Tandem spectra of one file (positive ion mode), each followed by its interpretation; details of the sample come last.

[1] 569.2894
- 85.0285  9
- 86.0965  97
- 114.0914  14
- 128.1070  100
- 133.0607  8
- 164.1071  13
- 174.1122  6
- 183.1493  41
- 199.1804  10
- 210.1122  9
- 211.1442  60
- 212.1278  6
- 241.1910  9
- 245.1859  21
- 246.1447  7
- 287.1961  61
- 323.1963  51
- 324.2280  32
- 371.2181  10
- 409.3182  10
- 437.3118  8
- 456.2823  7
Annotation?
Neutral losses: C12H20O10 to 245.1859. Fragments with one fitting formula: 86.0965 C5H12N+, 85.0285 C4H5O2+. Commonly read as 86.0965 (leucine or isoleucine immonium), though other structures fit. tR 2.6 min.

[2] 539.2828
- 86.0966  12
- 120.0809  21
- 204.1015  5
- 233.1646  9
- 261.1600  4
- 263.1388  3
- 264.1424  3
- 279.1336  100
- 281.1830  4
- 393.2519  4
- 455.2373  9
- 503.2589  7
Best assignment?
Tentative composition C26H40N3O9+. What was isolated is the M+1 isotope of that ion. (p = 0.55). tR 2.6 min.

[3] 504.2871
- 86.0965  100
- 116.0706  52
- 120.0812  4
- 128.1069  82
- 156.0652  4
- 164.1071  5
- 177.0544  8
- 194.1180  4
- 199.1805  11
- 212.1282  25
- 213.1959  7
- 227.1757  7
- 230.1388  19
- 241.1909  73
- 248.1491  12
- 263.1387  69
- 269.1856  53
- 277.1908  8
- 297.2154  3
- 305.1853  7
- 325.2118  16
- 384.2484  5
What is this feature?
Ion C23H42N3O9+, likely [M+H]+ of C23H41N3O9; structure open. (p = 0.79). tR 2.8 min.
Peak formulas, by exact mass: 86.0965 = C5H12N+; 116.0706 = C5H10NO2+; 128.1069 = C7H14NO+; 156.0652 = C7H10NO3+; 164.1071 = C10H14NO+; 177.0544 = C10H9O3+; 199.1805 = C11H23N2O+; 212.1282 = C11H18NO3+; 213.1959 = C12H25N2O+; 227.1757 = C12H23N2O2+; 230.1388 = C11H20NO4+; 241.1909 = C13H25N2O2+; 248.1491 = C11H22NO5+; 263.1387 = C14H19N2O3+; 269.1856 = C14H25N2O3+; 277.1908 = C16H25N2O2+; 325.2118 = C17H29N2O4+ (C6H13NO5 lost); 384.2484 = C19H34N3O5+ (C4H8O4 lost)

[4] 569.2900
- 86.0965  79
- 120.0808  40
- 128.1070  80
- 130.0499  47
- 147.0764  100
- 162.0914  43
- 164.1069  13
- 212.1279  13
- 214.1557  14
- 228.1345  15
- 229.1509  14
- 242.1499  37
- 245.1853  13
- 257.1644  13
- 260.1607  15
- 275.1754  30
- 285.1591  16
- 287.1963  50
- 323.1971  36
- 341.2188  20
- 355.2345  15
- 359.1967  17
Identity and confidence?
Neutral losses: C12H20O10 to 245.1853. Fragments with one fitting formula: 147.0764 C5H11N2O3+, 130.0499 C5H8NO3+, 120.0808 C8H10N+, 86.0965 C5H12N+. Commonly read as 120.0808 (phenylalanine immonium), 86.0965 (leucine or isoleucine immonium), though other structures fit. tR 2.6 min.

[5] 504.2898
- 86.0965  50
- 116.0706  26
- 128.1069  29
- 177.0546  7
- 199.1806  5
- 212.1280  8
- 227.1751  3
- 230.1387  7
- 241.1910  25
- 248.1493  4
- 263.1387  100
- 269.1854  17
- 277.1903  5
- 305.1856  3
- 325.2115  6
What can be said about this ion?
Ion C23H42N3O9+, likely [M+H]+ of C23H41N3O9; structure open. (p = 0.79). tR 2.8 min.
Peak formulas, by exact mass: 86.0965 = C5H12N+; 116.0706 = C5H10NO2+; 128.1069 = C7H14NO+; 177.0546 = C10H9O3+; 199.1806 = C11H23N2O+; 212.1280 = C11H18NO3+; 230.1387 = C11H20NO4+; 241.1910 = C13H25N2O2+; 263.1387 = C14H19N2O3+; 269.1854 = C14H25N2O3+; 277.1903 = C16H25N2O2+; 325.2115 = C17H29N2O4+ (C6H13NO5 lost)

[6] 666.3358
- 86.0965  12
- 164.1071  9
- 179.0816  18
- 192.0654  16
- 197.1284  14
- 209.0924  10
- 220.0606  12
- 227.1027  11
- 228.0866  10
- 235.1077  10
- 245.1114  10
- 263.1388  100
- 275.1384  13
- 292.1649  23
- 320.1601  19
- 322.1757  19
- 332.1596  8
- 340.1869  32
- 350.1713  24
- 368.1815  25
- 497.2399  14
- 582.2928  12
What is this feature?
Ion C31H48N5O11+, likely [M+H]+ of C31H47N5O11; structure open. A better scan would help confirm this. (p = 0.70). tR 2.6 min.
Peak formulas, by exact mass: 86.0965 = C5H12N+; 164.1071 = C10H14NO+; 179.0816 = C9H11N2O2+; 192.0654 = C10H10NO3+; 197.1284 = C10H17N2O2+; 209.0924 = C10H13N2O3+; 227.1027 = C10H15N2O4+; 235.1077 = C12H15N2O3+; 263.1388 = C14H19N2O3+; 275.1384 = C15H19N2O3+; 292.1649 = C15H22N3O3+; 320.1601 = C16H22N3O4+; 322.1757 = C16H24N3O4+; 332.1596 = C17H22N3O4+; 340.1869 = C16H26N3O5+; 350.1713 = C17H24N3O5+; 368.1815 = C17H26N3O6+; 497.2399 = C25H37O10+ (C6H11N5O lost)

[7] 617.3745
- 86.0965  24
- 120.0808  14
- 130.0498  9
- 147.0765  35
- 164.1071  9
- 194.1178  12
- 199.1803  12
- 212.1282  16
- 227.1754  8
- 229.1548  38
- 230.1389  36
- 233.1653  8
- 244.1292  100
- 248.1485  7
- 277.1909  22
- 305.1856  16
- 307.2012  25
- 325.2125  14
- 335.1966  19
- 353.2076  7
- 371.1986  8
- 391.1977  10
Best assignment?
Fragments with one fitting formula: 147.0765 C5H11N2O3+, 130.0498 C5H8NO3+, 120.0808 C8H10N+, 86.0965 C5H12N+. Commonly read as 86.0965 (leucine or isoleucine immonium), though other structures fit. tR 2.7 min.

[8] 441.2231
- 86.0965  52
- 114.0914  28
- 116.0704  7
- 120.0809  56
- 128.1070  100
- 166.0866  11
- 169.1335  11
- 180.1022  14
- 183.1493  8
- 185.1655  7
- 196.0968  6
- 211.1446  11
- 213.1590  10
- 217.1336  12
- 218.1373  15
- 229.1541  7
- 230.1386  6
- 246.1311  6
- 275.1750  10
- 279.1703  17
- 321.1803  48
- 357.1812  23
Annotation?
Ion C21H33N2O8+, likely [M+H]+ of C21H32N2O8; structure open. Class: Carboxylic acids and derivatives. (p = 0.85). tR 2.7 min.
Peak formulas, by exact mass: 86.0965 = C5H12N+; 114.0914 = C6H12NO+; 116.0704 = C5H10NO2+; 120.0809 = C8H10N+; 128.1070 = C7H14NO+; 166.0866 = C9H12NO2+; 169.1335 = C9H17N2O+; 180.1022 = C10H14NO2+; 183.1493 = C10H19N2O+; 185.1655 = C10H21N2O+; 196.0968 = C10H14NO3+; 211.1446 = C11H19N2O2+; 213.1590 = C11H21N2O2+; 217.1336 = C13H17N2O+; 229.1541 = C11H21N2O3+; 230.1386 = C11H20NO4+; 275.1750 = C16H23N2O2+ (C5H10O6 lost); 279.1703 = C15H23N2O3+ (C6H10O5 lost); 321.1803 = C17H25N2O4+ (C4H8O4 lost); 357.1812 = C20H25N2O4+ (CH8O4 lost)
Chance of each structure for C21H32N2O8 [M+H]+: CC(C)CC(NC1OC(CO)C(O)C(O)C1O)C(=O)NC(Cc1ccccc1)C(=O)O (in silico): 11%; something else: 89%

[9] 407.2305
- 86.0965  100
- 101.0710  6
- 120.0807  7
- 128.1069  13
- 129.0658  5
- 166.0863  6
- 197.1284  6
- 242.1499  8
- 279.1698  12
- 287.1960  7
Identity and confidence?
Ion C20H31N4O5+, likely [M+H]+ of C20H30N4O5; structure open. A better scan would help confirm this. (p = 0.71). tR 2.6 min.
Peak formulas, by exact mass: 86.0965 = C5H12N+; 101.0710 = C4H9N2O+; 120.0807 = C8H10N+; 128.1069 = C7H14NO+; 129.0658 = C5H9N2O2+; 166.0863 = C9H12NO2+; 197.1284 = C10H17N2O2+; 242.1499 = C11H20N3O3+ (C9H11NO2 lost); 279.1698 = C15H23N2O3+ (C5H8N2O2 lost); 287.1960 = C14H27N2O4+ (C6H4N2O lost)
Chance of each structure for C20H30N4O5 [M+H]+: Gln-Leu-Phe, CC(C)CC(NC(=O)C(N)CCC(N)=O)C(=O)NC(Cc1ccccc1)C(=O)O: 27%; Gln-Ile-Phe, CCC(C)C(NC(=O)C(N)CCC(N)=O)C(=O)NC(Cc1ccccc1)C(=O)O: 7%; something else: 66%

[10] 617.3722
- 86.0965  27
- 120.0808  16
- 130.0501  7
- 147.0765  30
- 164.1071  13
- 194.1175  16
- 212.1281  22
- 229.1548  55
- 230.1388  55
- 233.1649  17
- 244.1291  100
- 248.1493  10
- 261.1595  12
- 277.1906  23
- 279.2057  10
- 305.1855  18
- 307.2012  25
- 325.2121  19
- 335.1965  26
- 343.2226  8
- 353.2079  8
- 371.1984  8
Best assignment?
Fragments with one fitting formula: 147.0765 C5H11N2O3+, 130.0501 C5H8NO3+, 120.0808 C8H10N+, 86.0965 C5H12N+. Commonly read as 120.0808 (phenylalanine immonium), 86.0965 (leucine or isoleucine immonium), though other structures fit. Formula candidates: C34H54N2O6P+ (score 0.09, explains 100%). tR 2.6 min.

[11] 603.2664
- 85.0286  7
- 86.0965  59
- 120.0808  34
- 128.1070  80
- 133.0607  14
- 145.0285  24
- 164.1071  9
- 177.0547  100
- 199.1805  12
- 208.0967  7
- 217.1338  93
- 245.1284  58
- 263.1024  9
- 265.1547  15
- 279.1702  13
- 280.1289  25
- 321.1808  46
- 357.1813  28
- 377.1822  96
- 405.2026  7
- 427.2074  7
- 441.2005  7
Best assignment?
Fragments with one fitting formula: 120.0808 C8H10N+, 86.0965 C5H12N+, 85.0286 C4H5O2+. Commonly read as 120.0808 (phenylalanine immonium), 86.0965 (leucine or isoleucine immonium), though other structures fit. tR 2.7 min.

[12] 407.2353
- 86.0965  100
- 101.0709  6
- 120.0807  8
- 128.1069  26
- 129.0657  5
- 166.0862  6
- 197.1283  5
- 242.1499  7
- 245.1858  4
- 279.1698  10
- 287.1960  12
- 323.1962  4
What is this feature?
Fragments with one fitting formula: 120.0807 C8H10N+, 101.0709 C4H9N2O+, 86.0965 C5H12N+. Commonly read as 86.0965 (leucine or isoleucine immonium), though other structures fit. tR 2.6 min.

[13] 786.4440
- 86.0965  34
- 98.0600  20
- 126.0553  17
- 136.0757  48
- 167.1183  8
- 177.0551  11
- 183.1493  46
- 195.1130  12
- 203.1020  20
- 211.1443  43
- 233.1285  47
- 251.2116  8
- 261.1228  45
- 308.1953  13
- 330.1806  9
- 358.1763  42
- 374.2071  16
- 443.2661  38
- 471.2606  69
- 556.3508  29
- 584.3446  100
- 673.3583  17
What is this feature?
Tentative composition C39H60N7O10+. (p = 0.58). tR 2.7 min.
Peak formulas, by exact mass: 86.0965 = C5H12N+; 98.0600 = C5H8NO+; 126.0553 = C6H8NO2+; 136.0757 = C8H10NO+; 167.1183 = C9H15N2O+; 177.0551 = C10H9O3+; 183.1493 = C10H19N2O+; 195.1130 = C10H15N2O2+; 203.1020 = C8H15N2O4+; 211.1443 = C11H19N2O2+; 233.1285 = C13H17N2O2+; 251.2116 = C15H27N2O+; 261.1228 = C14H17N2O3+; 330.1806 = C18H24N3O3+

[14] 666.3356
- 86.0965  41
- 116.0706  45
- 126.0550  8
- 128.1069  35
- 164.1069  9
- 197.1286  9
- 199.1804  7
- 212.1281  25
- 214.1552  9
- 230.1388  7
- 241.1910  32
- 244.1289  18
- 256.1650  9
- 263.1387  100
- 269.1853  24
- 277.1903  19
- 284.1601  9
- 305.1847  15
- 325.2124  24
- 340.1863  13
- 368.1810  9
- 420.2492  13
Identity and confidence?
Ion C31H48N5O11+, likely [M+H]+ of C31H47N5O11; structure open. (p = 0.76). tR 2.8 min.
Peak formulas, by exact mass: 86.0965 = C5H12N+; 116.0706 = C5H10NO2+; 126.0550 = C6H8NO2+; 128.1069 = C7H14NO+; 164.1069 = C10H14NO+; 197.1286 = C10H17N2O2+; 199.1804 = C11H23N2O+; 212.1281 = C11H18NO3+; 214.1552 = C10H20N3O2+; 241.1910 = C13H25N2O2+; 244.1289 = C10H18N3O4+; 256.1650 = C12H22N3O3+; 263.1387 = C14H19N2O3+; 269.1853 = C14H25N2O3+; 277.1903 = C16H25N2O2+; 284.1601 = C13H22N3O4+; 325.2124 = C17H29N2O4+; 340.1863 = C16H26N3O5+; 368.1810 = C17H26N3O6+; 420.2492 = C22H34N3O5+

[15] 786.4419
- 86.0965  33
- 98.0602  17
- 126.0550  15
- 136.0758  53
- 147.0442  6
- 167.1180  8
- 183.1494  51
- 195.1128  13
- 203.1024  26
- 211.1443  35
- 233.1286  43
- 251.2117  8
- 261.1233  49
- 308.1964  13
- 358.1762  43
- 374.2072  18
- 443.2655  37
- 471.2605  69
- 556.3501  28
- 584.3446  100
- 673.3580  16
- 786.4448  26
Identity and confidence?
Tentative composition C39H60N7O10+. (p = 0.58). tR 2.7 min.
Peak formulas, by exact mass: 86.0965 = C5H12N+; 98.0602 = C5H8NO+; 126.0550 = C6H8NO2+; 136.0758 = C8H10NO+; 147.0442 = C9H7O2+; 167.1180 = C9H15N2O+; 183.1494 = C10H19N2O+; 195.1128 = C10H15N2O2+; 203.1024 = C8H15N2O4+; 211.1443 = C11H19N2O2+; 233.1286 = C13H17N2O2+; 251.2117 = C15H27N2O+; 261.1233 = C14H17N2O3+; 308.1964 = C16H26N3O3+; 786.4448 = precursor

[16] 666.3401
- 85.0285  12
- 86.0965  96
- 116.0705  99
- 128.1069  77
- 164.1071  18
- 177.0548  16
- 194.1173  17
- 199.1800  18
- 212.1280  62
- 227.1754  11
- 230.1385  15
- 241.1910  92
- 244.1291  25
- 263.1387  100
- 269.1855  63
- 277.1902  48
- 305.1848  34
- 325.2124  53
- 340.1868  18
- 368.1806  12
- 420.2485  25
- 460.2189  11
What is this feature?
Fragments with one fitting formula: 116.0705 C5H10NO2+, 86.0965 C5H12N+, 85.0285 C4H5O2+. Commonly read as 86.0965 (leucine or isoleucine immonium), though other structures fit. tR 2.8 min.

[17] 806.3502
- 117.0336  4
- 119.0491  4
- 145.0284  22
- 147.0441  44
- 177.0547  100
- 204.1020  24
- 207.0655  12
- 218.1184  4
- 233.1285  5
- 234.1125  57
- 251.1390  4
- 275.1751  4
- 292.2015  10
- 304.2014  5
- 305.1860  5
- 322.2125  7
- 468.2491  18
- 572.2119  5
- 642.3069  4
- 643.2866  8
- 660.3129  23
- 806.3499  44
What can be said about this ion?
Ion C42H52N3O13+, likely [M+H]+ of C42H51N3O13; structure open. A better scan would help confirm this. (p = 0.82). tR 2.9 min.
Peak formulas, by exact mass: 119.0491 = C8H7O+; 145.0284 = C9H5O2+; 147.0441 = C9H7O2+; 177.0547 = C10H9O3+; 204.1020 = C12H14NO2+; 207.0655 = C11H11O4+; 233.1285 = C13H17N2O2+; 234.1125 = C13H16NO3+; 292.2015 = C16H26N3O2+; 304.2014 = C17H26N3O2+; 305.1860 = C17H25N2O3+; 322.2125 = C17H28N3O3+; 468.2491 = C26H34N3O5+; 806.3499 = precursor

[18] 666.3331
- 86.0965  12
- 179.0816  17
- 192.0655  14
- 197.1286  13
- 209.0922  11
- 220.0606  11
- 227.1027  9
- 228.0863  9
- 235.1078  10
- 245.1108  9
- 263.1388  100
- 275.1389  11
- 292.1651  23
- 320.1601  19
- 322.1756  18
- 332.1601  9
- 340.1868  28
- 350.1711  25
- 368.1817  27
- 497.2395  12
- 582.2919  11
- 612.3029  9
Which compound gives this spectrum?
Tentative composition C31H48N5O11+. A better scan would help confirm this. (p = 0.74). tR 2.6 min.
Peak formulas, by exact mass: 86.0965 = C5H12N+; 179.0816 = C9H11N2O2+; 192.0655 = C10H10NO3+; 197.1286 = C10H17N2O2+; 209.0922 = C10H13N2O3+; 227.1027 = C10H15N2O4+; 228.0863 = C10H14NO5+; 235.1078 = C12H15N2O3+; 245.1108 = C5H17N4O7+; 263.1388 = C14H19N2O3+; 275.1389 = C15H19N2O3+; 292.1651 = C15H22N3O3+; 320.1601 = C16H22N3O4+; 322.1756 = C16H24N3O4+; 332.1601 = C17H22N3O4+; 340.1868 = C16H26N3O5+; 350.1711 = C17H24N3O5+; 368.1817 = C17H26N3O6+; 497.2395 = C25H37O10+ (C6H11N5O lost); 612.3029 = C31H42N5O8+ (3 H2O lost)

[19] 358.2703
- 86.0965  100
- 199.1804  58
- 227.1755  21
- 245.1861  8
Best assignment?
Ion C18H36N3O4+, likely [M+H]+ of C18H35N3O4; structure open. (p = 0.99). tR 2.7 min.
Peak formulas, by exact mass: 86.0965 = C5H12N+; 199.1804 = C11H23N2O+ (C7H13NO3 lost); 227.1755 = C12H23N2O2+ (C6H13NO2 lost); 245.1861 = C12H25N2O3+ (C6H11NO lost)
Chance of each structure for C18H35N3O4 [M+H]+: Leu-leu-leu, CC(C)CC(N)C(=O)NC(CC(C)C)C(=O)NC(CC(C)C)C(=O)O: 15%; Ile-Ile-Ile, CCC(C)C(N)C(=O)NC(C(=O)NC(C(=O)O)C(C)CC)C(C)CC: 4%; something else: 81%

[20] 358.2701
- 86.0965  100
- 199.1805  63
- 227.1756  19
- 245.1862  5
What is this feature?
Ion C18H36N3O4+, likely [M+H]+ of C18H35N3O4; structure open. (p = 0.99). tR 2.6 min.
Peak formulas, by exact mass: 86.0965 = C5H12N+; 199.1805 = C11H23N2O+ (C7H13NO3 lost); 227.1756 = C12H23N2O2+ (C6H13NO2 lost); 245.1862 = C12H25N2O3+ (C6H11NO lost)
Chance of each structure for C18H35N3O4 [M+H]+: Leu-leu-leu, CC(C)CC(N)C(=O)NC(CC(C)C)C(=O)NC(CC(C)C)C(=O)O: 15%; Ile-Ile-Ile, CCC(C)C(N)C(=O)NC(C(=O)NC(C(=O)O)C(C)CC)C(C)CC: 4%; something else: 81%

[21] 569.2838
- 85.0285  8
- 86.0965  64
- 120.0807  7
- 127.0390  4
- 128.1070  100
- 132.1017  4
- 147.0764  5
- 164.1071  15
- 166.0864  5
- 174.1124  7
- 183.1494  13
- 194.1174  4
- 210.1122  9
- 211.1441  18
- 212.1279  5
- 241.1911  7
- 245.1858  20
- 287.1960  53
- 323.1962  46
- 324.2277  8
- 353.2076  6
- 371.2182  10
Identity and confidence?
Fragments with one fitting formula: 120.0807 C8H10N+, 86.0965 C5H12N+, 85.0285 C4H5O2+. Commonly read as 86.0965 (leucine or isoleucine immonium), though other structures fit. tR 2.5 min.

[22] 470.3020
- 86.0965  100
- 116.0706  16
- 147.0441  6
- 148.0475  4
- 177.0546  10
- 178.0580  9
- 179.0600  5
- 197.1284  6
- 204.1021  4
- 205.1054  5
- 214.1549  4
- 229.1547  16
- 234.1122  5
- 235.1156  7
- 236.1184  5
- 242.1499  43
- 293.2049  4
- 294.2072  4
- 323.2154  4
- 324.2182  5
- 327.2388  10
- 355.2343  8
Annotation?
Fragments with one fitting formula: 116.0706 C5H10NO2+, 86.0965 C5H12N+. Commonly read as 86.0965 (leucine or isoleucine immonium), though other structures fit. tR 2.5 min.

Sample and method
Species: Zea mays
MS platform: Q-Exactive
Preparation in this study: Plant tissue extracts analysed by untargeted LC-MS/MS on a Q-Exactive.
Treatment: uninoculated control
Time: time point T4
Material: seed
Data set: Corn Time Laps II
